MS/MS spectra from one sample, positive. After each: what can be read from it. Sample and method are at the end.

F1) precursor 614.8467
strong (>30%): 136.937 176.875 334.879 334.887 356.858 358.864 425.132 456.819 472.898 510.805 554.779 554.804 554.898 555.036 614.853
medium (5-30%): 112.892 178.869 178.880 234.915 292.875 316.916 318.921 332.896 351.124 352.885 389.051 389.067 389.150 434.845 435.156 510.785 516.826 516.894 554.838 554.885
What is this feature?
Likely inorganic or metal-containing ion. RT = 29 s

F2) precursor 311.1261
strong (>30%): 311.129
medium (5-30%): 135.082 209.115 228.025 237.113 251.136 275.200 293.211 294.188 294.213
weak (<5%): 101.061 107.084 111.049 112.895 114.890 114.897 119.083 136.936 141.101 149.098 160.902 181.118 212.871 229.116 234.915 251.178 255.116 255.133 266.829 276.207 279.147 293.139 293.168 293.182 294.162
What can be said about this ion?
Best ion formula, uncertain: C19H19O4+. This spectrum alone may not be enough to confirm it. RT = 30 s

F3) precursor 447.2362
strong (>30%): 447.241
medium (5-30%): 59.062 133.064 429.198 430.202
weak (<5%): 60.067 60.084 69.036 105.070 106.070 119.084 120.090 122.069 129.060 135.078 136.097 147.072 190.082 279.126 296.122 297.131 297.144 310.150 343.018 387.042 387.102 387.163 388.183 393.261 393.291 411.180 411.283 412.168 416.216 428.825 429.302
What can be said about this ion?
Small ions: 136.097 C5H14NO3+, 105.070 C8H9+. RT = 33 s

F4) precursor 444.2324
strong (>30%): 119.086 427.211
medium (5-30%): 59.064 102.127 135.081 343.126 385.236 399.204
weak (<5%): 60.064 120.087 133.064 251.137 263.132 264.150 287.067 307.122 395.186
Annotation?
Small ions: 135.081 C9H11O+, 119.086 C9H11+. RT = 61 s

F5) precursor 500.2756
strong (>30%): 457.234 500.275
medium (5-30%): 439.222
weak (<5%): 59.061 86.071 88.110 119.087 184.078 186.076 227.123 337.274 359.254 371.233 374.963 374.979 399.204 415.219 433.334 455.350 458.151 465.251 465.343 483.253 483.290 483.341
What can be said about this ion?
Best ion formula, uncertain: C28H34N7O2+. RT = 92 s.
Annotated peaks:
  86.071 C3H8N3+
  439.222 C26H27N6O+ (C2H7NO lost)
  457.234 C26H29N6O2+ (C2H5N lost)
  500.275 C28H34N7O2+ (precursor)

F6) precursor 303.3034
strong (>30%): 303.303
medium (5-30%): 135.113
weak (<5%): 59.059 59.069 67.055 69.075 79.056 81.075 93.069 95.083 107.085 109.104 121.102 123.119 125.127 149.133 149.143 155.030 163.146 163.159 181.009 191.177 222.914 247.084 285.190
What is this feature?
Best ion formula, uncertain: C22H39+. Another ion of the same compound would help confirm this. RT = 275 s

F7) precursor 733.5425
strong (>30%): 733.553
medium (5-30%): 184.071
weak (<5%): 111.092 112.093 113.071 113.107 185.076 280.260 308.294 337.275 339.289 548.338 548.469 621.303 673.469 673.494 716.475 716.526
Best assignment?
Small ions: 113.071 C5H9N2O+, 111.092 C6H11N2+. RT = 290 s

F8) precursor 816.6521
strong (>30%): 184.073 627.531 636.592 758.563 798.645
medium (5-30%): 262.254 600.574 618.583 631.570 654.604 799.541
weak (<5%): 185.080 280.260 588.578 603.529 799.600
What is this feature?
Losses from the precursor: H2O to 798.645, C6H12O6 to 636.592. RT = 350 s

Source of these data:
Organism: Mus musculus
Study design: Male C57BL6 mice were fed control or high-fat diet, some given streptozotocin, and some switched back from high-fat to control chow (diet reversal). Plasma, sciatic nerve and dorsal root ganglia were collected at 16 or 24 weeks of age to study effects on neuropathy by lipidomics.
Sample metadata: time: 24 weeks of age; strain: C57BL/6; material: sciatic nerve; treatment: high-fat diet
Title: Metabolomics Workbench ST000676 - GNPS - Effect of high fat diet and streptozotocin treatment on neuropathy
